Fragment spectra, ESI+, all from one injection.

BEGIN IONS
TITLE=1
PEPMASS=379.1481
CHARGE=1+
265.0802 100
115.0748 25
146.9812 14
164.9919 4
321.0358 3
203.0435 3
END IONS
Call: C14H29NaO8P+; most likely C14H29O8P as [M+Na]+. No structure assigned. (p = 0.77). Elutes at 6.7 min.
Peak assignments: 265.0802 C8H19NaO6P+; 164.9919 C2H7NaO5P+; 146.9812 C2H5NaO4P+; 115.0748 C6H11O2+

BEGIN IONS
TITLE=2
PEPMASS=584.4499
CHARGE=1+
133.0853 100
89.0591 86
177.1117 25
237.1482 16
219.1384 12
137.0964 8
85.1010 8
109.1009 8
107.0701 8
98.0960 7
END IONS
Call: Best ion formula, uncertain: C33H62NO7+. (p = 0.57). Elutes at 11.1 min.
Peak assignments: 237.1482 C14H21O3+; 137.0964 C9H13O+; 109.1009 C8H13+; 107.0701 C4H11O3+; 98.0960 C6H12N+; 85.1010 C6H13+

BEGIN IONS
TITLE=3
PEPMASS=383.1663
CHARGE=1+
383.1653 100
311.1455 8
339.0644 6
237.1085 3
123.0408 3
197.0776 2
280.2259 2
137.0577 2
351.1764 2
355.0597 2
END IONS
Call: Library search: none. No formula scored well. Neutral losses: C6H10O4 to 237.1085. Elutes at 6.9 min.

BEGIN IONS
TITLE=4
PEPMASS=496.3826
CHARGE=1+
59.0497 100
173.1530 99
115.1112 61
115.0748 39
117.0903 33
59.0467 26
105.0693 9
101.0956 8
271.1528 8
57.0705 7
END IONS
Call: Best ion formula, uncertain: C25H54NO8+. This spectrum alone may not be enough to confirm it. (p = 0.64). Elutes at 9.7 min.
Peak assignments: 271.1528 C14H23O5+; 173.1530 C10H21O2+; 117.0903 C6H13O2+; 115.1112 C7H15O+; 115.0748 C6H11O2+; 105.0693 C8H9+; 101.0956 C6H13O+; 59.0497 C3H7O+; 57.0705 C4H9+

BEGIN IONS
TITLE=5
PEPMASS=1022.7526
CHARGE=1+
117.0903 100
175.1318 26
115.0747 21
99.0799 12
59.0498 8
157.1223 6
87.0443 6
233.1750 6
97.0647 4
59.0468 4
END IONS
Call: [M+NH4]+ of C51H104O18; best candidate, uncertain: CC(O)COC(C)COC(C)COC(C)COC(C)COC(C)COC(C)COC(C)COC(C)COC(C)COC(C)COC(C)COC(C)COC(C)COC(C)COC(C)COC(C)CO. (p = 0.58). Elutes at 10.2 min.
Peak assignments: 175.1318 C9H19O3+; 157.1223 C9H17O2+; 117.0903 C6H13O2+; 115.0747 C6H11O2+; 99.0799 C6H11O+; 97.0647 C6H9O+; 87.0443 C4H7O2+; 59.0498 C3H7O+
Candidates for C51H104O18 [M+NH4]+, with the chance of each: CC(O)COC(C)COC(C)COC(C)COC(C)COC(C)COC(C)COC(C)COC(C)COC(C)COC(C)COC(C)COC(C)COC(C)COC(C)COC(C)COC(C)CO (0.58); none of these (0.42)

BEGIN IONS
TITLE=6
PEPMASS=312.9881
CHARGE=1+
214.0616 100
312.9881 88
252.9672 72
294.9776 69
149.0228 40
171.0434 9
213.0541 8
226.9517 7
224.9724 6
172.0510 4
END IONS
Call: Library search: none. No formula scored well. Neutral losses: H2O to 294.9776, C2H4O2 to 252.9672. Elutes at 6.4 min.

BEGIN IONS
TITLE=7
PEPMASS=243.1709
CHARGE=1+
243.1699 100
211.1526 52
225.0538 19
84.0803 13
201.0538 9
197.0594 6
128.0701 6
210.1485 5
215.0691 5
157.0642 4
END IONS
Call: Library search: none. No formula scored well. Small ions: 128.0701 C6H10NO2+, 84.0803 C5H10N+. Elutes at 6.2 min.

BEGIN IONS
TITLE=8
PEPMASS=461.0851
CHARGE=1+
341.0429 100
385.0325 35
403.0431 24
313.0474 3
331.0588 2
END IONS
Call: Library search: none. Tentative formulas, best first: C25H17O9+ (100% of fragment height). Elutes at 7.5 min.

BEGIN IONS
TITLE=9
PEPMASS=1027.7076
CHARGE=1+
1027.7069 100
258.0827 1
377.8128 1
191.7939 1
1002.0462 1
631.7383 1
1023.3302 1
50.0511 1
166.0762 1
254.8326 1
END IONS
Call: Best ion formula, uncertain: C51H104NaO18+. This ion alone may not settle the call. Elutes at 10.2 min.

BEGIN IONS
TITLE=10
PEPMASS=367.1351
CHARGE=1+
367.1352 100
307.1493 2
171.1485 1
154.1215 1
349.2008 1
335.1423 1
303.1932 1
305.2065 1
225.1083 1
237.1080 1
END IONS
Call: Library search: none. No formula scored well. Small ions: 171.1485 C9H19N2O+, 154.1215 C9H16NO+. Elutes at 6.5 min.

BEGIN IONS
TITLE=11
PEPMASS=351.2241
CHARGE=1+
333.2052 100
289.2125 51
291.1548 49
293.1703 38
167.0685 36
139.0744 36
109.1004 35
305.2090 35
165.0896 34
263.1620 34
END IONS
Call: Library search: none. No formula scored well. Small ions: 109.1004 C8H13+. Elutes at 8.1 min.

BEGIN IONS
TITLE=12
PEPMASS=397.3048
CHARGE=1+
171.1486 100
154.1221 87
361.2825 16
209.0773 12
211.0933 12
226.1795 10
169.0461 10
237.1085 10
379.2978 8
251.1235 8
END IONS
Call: Best ion formula, uncertain: C22H41N2O4+. (p = 0.83). Elutes at 6.9 min.
Peak assignments: 361.2825 C22H37N2O2+ loss of 2 H2O; 226.1795 C13H24NO2+; 171.1486 C9H19N2O+; 154.1221 C9H16NO+

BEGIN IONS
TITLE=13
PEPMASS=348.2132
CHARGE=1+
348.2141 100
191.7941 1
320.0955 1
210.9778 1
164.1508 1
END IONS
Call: Ion formula C18H31NNaO4+; adduct and structure open. This ion alone may not settle the call. Elutes at 7.2 min.

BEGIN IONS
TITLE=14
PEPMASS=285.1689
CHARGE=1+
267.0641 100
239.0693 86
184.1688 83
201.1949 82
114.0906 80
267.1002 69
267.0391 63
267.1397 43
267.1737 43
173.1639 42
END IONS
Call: Ion formula C15H25O5+; adduct and structure open. This ion alone may not settle the call. Elutes at 6.8 min.

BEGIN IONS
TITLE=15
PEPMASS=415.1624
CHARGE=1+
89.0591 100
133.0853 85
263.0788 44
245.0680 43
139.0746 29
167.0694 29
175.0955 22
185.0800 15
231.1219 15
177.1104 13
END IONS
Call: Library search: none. No formula scored well. Small ions: 139.0746 C8H11O2+, 133.0853 C6H13O3+, 89.0591 C4H9O2+. Elutes at 5.3 min.

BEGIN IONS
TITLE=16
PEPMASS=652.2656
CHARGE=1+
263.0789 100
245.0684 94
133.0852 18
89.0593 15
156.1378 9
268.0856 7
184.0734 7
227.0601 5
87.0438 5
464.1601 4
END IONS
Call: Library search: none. No formula scored well. Small ions: 156.1378 C9H18NO+, 133.0852 C6H13O3+, 89.0593 C4H9O2+. Elutes at 5.3 min.

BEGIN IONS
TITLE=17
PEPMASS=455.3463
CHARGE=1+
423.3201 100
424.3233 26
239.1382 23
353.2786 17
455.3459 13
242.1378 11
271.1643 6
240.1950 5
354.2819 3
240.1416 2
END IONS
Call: C25H47N2O5+; most likely C25H46N2O5 as [M+H]+. No structure assigned. (p = 0.71). Elutes at 11.0 min.
Peak assignments: 455.3459 precursor; 423.3201 C24H43N2O4+ loss of CH4O; 353.2786 C20H37N2O3+; 271.1643 C13H23N2O4+; 242.1378 C12H20NO4+; 240.1950 C14H26NO2+; 239.1382 C12H19N2O3+

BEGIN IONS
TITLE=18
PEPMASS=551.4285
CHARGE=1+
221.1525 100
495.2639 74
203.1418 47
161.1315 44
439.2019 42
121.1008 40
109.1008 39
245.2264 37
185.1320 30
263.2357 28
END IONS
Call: Best ion formula, uncertain: C33H59O6+. (p = 0.63). Elutes at 11.2 min.
Peak assignments: 263.2357 C18H31O+; 221.1525 C14H21O2+; 203.1418 C14H19O+; 185.1320 C14H17+; 161.1315 C12H17+; 121.1008 C9H13+; 109.1008 C8H13+

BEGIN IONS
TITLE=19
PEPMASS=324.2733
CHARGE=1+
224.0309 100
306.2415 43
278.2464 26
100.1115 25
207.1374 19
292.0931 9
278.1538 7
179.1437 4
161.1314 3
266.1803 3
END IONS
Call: Best ion formula, uncertain: C16H38NO5+. This ion alone may not settle the call. Elutes at 8.2 min.

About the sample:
Source given for the study: environmental samples
Mass spectrometer: LTQ Orbitrap Elite
Material: sea spray aerosol on filter
Dataset: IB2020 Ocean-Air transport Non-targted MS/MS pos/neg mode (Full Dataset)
